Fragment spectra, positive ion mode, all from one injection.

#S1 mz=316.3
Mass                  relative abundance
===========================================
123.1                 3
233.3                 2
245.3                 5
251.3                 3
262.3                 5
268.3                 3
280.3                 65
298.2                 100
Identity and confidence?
Ion formula probably C18H38NO3+. This scan alone may not settle the call. Elutes at 34.4 min. CE 35.

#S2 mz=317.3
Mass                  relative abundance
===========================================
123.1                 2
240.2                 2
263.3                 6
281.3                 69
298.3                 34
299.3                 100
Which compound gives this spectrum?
Ion formula probably C18H38NO3+. What was isolated is the M+1 isotope of that ion. Elutes at 34.4 min. CE 35.

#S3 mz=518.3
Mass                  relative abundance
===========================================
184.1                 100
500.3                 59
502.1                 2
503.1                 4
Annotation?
Tentatively the lipid LPC 18:3 (C26H48NO7P, [M+H]+). This scan alone may not settle the call. (p = 0.66). Elutes at 37.1 min. CE 35.

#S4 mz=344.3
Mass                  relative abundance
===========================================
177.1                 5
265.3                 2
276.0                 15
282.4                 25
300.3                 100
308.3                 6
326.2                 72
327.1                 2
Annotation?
Ion formula probably C20H42NO3+. Elutes at 38.9 min. CE 35.

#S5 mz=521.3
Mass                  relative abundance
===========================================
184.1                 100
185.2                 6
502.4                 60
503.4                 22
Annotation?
Ion formula probably C26H51NO7P+. What was isolated is the M+1 isotope of that ion. (p = 0.71). Elutes at 39.3 min. CE 35.

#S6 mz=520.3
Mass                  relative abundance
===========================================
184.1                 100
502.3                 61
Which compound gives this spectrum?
Ion formula probably C26H51NO7P+. This scan alone may not settle the call. Elutes at 39.4 min. CE 35.

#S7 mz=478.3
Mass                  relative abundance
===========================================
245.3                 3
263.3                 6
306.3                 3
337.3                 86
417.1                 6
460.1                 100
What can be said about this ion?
Ion formula probably C23H45NO7P+. This scan alone may not settle the call. Elutes at 39.7 min. CE 35.

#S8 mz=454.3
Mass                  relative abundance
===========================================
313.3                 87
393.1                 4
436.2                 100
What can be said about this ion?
Ion formula probably C21H45NO7P+. This scan alone may not settle the call. Elutes at 41.5 min. CE 35.

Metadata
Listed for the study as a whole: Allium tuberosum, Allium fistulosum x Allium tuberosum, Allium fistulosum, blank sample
Instrument: LTQ-FT (Thermo Fisher Scientific)
Run details: tissue: leaf; organism: Allium fistulosum x Allium tuberosum; cultivar: Nakamidori
Title: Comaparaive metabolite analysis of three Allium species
